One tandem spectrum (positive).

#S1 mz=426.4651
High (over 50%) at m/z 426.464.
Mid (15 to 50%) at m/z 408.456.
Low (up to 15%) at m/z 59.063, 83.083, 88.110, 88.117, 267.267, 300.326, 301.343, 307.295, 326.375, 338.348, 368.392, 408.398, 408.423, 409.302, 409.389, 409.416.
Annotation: Ranked ion formulas (unconfirmed): C28H60NO+, score 0.56. The first would be C28H59NO as [M+H]+. If C28H60NO+: assigned ions: 408.456 C28H58N+, 300.326 C19H42NO+. Losses from the precursor: H2O to 408.456. Eluted at 4.9 min.

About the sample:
Source: Mus musculus
Time: 16 weeks of age
Treatment: high-fat diet plus streptozotocin
Material: dorsal root ganglia
Strain: C57BL/6
Data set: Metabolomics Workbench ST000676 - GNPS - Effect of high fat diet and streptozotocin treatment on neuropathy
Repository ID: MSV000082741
